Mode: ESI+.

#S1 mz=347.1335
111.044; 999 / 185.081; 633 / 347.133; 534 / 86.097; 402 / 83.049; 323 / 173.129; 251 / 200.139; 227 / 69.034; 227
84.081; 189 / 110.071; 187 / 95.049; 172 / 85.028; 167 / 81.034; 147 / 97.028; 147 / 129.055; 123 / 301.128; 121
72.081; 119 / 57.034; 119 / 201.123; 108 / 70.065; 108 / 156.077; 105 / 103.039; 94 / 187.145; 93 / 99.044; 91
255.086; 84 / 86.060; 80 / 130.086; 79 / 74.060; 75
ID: Losses from the precursor: CH2O2 to 301.128, C6H10O5 to 185.081. Small ions: 103.039 C4H7O3+, 86.097 C5H12N+, 86.060 C4H8NO+, 85.028 C4H5O2+, 84.081 C5H10N+, 72.081 C4H10N+, 70.065 C4H8N+, 57.034 C3H5O+. Commonly read as 86.097 (leucine or isoleucine immonium), 84.081 (lysine or pipecolate immonium), though other structures fit. Elutes at 0.6 min.

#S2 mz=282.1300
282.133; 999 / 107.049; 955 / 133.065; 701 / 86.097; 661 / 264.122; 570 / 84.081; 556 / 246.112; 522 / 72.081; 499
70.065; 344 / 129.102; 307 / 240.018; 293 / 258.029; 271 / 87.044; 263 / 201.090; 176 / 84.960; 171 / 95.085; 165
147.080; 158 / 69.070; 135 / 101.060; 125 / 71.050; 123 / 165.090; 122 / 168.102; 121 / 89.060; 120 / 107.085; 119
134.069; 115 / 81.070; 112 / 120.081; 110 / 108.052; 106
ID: Small ions: 95.085 C7H11+, 89.060 C4H9O2+, 87.044 C4H7O2+, 86.097 C5H12N+, 84.081 C5H10N+, 72.081 C4H10N+, 70.065 C4H8N+, 69.070 C5H9+. Commonly read as 86.097 (leucine or isoleucine immonium), 84.081 (lysine or pipecolate immonium), 70.065 (proline immonium), though other structures fit. Ranked ion formulas (unconfirmed): C12H21NNaO5+ (score 0.13, explains 78%). Elutes at 1.5 min.

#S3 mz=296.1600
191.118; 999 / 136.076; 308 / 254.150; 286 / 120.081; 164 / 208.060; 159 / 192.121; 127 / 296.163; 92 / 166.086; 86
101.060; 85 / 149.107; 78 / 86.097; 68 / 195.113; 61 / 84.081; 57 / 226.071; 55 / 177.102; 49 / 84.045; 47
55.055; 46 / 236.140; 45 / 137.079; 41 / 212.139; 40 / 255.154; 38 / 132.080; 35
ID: Losses from the precursor: C2H2O to 254.150. Ion formula probably C14H22N3O4+. (p = 0.66). Elutes at 1.6 min.
Candidates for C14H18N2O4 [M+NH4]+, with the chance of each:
  2-(2-acetamidopropanoylamino)-3-phenylpropanoic acid, CC(=O)NC(C)C(=O)NC(Cc1ccccc1)C(=O)O, p=0.15
  not listed, p=0.85

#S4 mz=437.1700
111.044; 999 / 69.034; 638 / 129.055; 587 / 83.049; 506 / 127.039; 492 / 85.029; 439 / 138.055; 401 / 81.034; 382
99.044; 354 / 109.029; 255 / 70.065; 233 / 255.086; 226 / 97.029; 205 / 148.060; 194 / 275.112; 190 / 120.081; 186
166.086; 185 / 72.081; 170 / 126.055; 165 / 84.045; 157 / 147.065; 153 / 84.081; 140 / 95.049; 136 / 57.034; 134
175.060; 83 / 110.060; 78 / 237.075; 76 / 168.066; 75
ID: Small ions: 120.081 C8H10N+, 85.029 C4H5O2+, 84.081 C5H10N+, 84.045 C4H6NO+, 72.081 C4H10N+, 70.065 C4H8N+, 57.034 C3H5O+. Commonly read as 120.081 (phenylalanine immonium), 84.045 (glutamate or glutamine fragment), 70.065 (proline immonium), though other structures fit. Ranked ion formulas (unconfirmed): C24H25N2O6+ (score 0.19, explains 96%). Elutes at 0.6 min.

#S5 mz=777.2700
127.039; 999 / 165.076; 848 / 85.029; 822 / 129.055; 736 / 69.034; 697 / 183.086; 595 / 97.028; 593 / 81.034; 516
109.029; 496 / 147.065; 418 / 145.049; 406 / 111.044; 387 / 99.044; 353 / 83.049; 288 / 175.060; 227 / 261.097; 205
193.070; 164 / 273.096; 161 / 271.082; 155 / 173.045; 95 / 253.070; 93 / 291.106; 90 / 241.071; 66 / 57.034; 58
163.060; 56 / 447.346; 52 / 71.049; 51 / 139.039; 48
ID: Small ions: 85.029 C4H5O2+, 57.034 C3H5O+. Elutes at 0.5 min.

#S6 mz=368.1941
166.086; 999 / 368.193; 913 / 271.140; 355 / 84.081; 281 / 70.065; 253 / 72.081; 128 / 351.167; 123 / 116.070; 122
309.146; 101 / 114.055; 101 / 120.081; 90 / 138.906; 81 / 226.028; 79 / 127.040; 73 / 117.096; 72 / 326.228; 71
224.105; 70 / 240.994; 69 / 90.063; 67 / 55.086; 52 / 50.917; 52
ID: Losses from the precursor: NH3 to 351.167. Small ions: 120.081 C8H10N+, 116.070 C5H10NO2+, 114.055 C5H8NO2+, 84.081 C5H10N+, 72.081 C4H10N+, 70.065 C4H8N+. Commonly read as 84.081 (lysine or pipecolate immonium), 70.065 (proline immonium), though other structures fit. Ranked ion formulas (unconfirmed): C19H27N3NaO3+ (score 0.20, explains 71%); C15H30NO9+ (score 0.09, explains 67%). Elutes at 1.2 min.

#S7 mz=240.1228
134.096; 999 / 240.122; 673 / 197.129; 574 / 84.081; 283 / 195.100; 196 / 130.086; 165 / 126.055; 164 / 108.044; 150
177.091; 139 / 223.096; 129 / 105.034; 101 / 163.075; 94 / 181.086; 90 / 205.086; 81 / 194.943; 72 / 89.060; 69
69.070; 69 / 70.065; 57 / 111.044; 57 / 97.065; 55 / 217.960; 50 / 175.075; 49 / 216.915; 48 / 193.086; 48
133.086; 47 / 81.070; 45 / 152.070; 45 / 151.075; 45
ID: Losses from the precursor: NH3 to 223.096, CH3NO to 195.100. C12H18NO4+; most likely C12H17NO4 as [M+H]+. No structure assigned. A better scan would help confirm this. (p = 0.74). Elutes at 1.6 min.

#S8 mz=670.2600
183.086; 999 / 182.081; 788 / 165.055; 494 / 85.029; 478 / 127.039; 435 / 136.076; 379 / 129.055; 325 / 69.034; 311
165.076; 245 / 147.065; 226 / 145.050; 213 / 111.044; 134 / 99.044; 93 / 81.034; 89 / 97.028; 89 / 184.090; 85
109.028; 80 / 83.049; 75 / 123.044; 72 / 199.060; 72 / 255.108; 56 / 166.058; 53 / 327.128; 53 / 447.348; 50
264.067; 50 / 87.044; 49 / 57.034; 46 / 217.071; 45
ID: C27H44NO18+; most likely C27H43NO18 as [M+H]+. No structure assigned. (p = 0.78). Elutes at 0.4 min.

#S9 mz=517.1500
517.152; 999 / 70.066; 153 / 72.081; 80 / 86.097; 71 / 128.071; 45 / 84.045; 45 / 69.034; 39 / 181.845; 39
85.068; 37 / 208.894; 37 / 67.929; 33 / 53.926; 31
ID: Small ions: 86.097 C5H12N+, 84.045 C4H6NO+, 72.081 C4H10N+, 70.066 C4H8N+. Commonly read as 86.097 (leucine or isoleucine immonium), 84.045 (glutamate or glutamine fragment), 70.066 (proline immonium), though other structures fit. Ranked ion formulas (unconfirmed): C17H29N2O16+ (score 0.09, explains 62%). Elutes at 1.6 min.

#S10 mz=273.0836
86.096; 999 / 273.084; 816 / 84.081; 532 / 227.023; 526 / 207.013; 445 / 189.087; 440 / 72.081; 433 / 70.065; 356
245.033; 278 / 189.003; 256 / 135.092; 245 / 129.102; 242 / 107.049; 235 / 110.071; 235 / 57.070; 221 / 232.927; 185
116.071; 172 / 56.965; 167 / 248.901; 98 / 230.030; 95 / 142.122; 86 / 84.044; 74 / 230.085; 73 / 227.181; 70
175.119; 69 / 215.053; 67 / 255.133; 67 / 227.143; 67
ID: Small ions: 116.071 C5H10NO2+, 86.096 C5H12N+, 84.081 C5H10N+, 84.044 C4H6NO+, 72.081 C4H10N+, 70.065 C4H8N+, 57.070 C4H9+. Commonly read as 86.096 (leucine or isoleucine immonium), 84.081 (lysine or pipecolate immonium), 70.065 (proline immonium), though other structures fit. Elutes at 1.6 min.

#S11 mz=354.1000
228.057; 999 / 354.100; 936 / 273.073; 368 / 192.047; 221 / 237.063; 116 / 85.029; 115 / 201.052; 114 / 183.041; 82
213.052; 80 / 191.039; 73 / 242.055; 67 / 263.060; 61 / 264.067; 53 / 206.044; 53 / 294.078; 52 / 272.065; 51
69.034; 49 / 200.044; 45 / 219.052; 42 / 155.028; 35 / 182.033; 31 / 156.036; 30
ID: Losses from the precursor: C6H10O5 to 192.047. Small ions: 85.029 C4H5O2+. Elutes at 0.3 min.

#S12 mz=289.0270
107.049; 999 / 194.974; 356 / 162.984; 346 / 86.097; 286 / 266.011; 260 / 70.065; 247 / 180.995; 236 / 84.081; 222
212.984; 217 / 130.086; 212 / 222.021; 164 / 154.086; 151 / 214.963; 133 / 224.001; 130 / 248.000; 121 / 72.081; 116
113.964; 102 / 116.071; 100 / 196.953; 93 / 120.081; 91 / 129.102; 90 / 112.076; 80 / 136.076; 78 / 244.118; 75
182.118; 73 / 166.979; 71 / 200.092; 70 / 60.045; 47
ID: Small ions: 86.097 C5H12N+, 84.081 C5H10N+, 72.081 C4H10N+, 70.065 C4H8N+. Commonly read as 86.097 (leucine or isoleucine immonium), 84.081 (lysine or pipecolate immonium), 70.065 (proline immonium), though other structures fit. Elutes at 1.6 min.

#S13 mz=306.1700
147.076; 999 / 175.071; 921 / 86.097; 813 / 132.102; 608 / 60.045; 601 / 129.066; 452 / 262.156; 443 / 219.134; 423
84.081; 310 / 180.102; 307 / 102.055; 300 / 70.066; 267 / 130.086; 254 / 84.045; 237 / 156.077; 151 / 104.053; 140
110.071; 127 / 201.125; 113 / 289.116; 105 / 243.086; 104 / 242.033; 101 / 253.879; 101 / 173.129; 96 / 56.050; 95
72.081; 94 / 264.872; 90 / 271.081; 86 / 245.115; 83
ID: Small ions: 102.055 C4H8NO2+, 86.097 C5H12N+, 84.081 C5H10N+, 84.045 C4H6NO+, 72.081 C4H10N+, 70.066 C4H8N+, 60.045 C2H6NO+, 56.050 C3H6N+. Commonly read as 86.097 (leucine or isoleucine immonium), 84.081 (lysine or pipecolate immonium), 84.045 (glutamate or glutamine fragment), though other structures fit. Elutes at 0.8 min.

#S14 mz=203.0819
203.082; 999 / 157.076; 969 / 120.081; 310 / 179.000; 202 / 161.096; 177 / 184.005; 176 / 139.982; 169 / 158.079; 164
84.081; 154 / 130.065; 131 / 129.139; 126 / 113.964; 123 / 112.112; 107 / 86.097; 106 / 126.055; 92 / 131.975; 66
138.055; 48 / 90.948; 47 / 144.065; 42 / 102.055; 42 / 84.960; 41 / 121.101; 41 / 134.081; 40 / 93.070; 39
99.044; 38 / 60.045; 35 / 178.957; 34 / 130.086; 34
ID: Losses from the precursor: CH2O2 to 157.076. Ion formula probably C11H11N2O2+. A better scan would help confirm this. Elutes at 1.2 min.

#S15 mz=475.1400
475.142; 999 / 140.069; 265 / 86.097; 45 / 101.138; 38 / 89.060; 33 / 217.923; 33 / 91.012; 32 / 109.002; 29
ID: Small ions: 89.060 C4H9O2+, 86.097 C5H12N+. Commonly read as 86.097 (leucine or isoleucine immonium), though other structures fit. Elutes at 0.8 min.

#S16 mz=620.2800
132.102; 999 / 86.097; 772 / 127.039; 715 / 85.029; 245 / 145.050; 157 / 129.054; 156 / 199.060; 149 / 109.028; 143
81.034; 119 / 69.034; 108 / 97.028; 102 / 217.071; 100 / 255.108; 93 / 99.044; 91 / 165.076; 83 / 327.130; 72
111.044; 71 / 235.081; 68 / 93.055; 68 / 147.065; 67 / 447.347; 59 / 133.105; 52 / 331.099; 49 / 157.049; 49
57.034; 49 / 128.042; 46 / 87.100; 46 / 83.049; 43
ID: Ion formula probably C24H46NO17+. (p = 0.74). Elutes at 0.4 min.

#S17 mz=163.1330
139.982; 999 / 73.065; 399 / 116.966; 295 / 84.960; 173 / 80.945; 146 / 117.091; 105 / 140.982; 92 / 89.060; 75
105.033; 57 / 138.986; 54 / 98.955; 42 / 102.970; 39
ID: Losses from the precursor: C2H6O to 117.091. Ion formula C8H19O3+; adduct and structure open. Some main peaks are unassigned, so the spectrum may be mixed. Elutes at 1.0 min.

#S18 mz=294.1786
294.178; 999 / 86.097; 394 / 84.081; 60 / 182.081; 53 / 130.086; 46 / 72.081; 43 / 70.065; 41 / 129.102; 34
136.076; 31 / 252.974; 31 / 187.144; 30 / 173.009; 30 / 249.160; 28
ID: Small ions: 86.097 C5H12N+, 84.081 C5H10N+, 72.081 C4H10N+, 70.065 C4H8N+. Commonly read as 86.097 (leucine or isoleucine immonium), 84.081 (lysine or pipecolate immonium), though other structures fit. Elutes at 1.4 min.

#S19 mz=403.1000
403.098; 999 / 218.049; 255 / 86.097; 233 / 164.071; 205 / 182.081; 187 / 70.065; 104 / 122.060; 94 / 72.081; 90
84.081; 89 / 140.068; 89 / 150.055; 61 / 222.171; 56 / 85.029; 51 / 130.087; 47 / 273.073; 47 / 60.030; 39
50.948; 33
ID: Small ions: 86.097 C5H12N+, 85.029 C4H5O2+, 84.081 C5H10N+, 72.081 C4H10N+, 70.065 C4H8N+. Commonly read as 86.097 (leucine or isoleucine immonium), 84.081 (lysine or pipecolate immonium), 70.065 (proline immonium), though other structures fit. Elutes at 0.8 min.

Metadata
Sample origin: Rattus norvegicus
Acquired on: Q Exactive
Material: feces
Project: ONR RatStudy
